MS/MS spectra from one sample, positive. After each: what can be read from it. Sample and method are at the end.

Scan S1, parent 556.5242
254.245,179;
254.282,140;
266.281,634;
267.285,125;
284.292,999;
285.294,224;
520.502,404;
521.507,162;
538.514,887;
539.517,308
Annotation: Ion formula C34H70NO4+; adduct and structure open. A better scan would help confirm this. Much of the strong signal is not assigned to this ion. Observed at 10.1 min.

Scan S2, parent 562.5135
252.270,49 C17H34N+;
262.251,68 C18H32N+;
264.266,999 C18H34N+;
265.270,152;
282.276,174
Annotation: Tentatively the lipid Cer 36:3;O2 (C36H67NO3, [M+H]+). Observed at 10.1 min.

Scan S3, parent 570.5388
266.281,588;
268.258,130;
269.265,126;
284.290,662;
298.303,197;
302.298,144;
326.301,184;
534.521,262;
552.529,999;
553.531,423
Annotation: Ion formula C35H72NO4+; adduct and structure open. Much of the strong signal is not assigned to this ion. Observed at 10.2 min.

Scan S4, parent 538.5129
252.266,113 C17H34N+;
264.266,999 C18H34N+;
265.269,156;
282.276,142
Annotation: Probably Cer 34:1;O2, C34H67NO3, as [M+H]+. A better scan would help confirm this. Observed at 10.5 min.

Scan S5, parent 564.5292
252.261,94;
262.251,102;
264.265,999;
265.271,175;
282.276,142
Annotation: Ion formula C36H70NO3+; adduct and structure open. A better scan would help confirm this. Much of the strong signal is not assigned to this ion. Observed at 10.5 min.

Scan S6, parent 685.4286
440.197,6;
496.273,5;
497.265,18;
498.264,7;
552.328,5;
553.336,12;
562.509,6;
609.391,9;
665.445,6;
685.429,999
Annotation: Best ion formula, uncertain: C42H63NaO4P+. This ion alone may not settle the call. Observed at 10.7 min.

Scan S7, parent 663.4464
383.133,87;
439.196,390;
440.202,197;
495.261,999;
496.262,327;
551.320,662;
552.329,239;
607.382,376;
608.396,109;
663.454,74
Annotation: Best ion formula, uncertain: C42H64O4P+. This ion alone may not settle the call. Much of the strong signal is not assigned to this ion. Observed at 10.8 min.

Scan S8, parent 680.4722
439.200,243 C26H32O4P+;
495.261,999 C30H40O4P+;
496.265,301;
551.320,779;
552.326,280;
607.383,657;
608.389,206;
609.386,72;
663.447,354 C42H64O4P+;
664.449,180 C41H63NO4P+
Annotation: Best ion formula, uncertain: C42H67NO4P+. Class: Organic phosphoric acids and derivatives. Observed at 10.8 min.

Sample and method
Source: Mus musculus
Instrument: impact
Study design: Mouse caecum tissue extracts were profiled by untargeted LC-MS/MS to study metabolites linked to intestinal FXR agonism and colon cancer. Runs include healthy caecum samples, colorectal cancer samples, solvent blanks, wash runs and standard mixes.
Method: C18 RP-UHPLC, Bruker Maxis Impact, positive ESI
Material: caecum tissue
Health: healthy
Extract: methanol-water (1:1)
Study: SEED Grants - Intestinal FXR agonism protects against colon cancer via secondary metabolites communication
Keywords: SEED Grants, Mouse, GNPS, Metabolomics
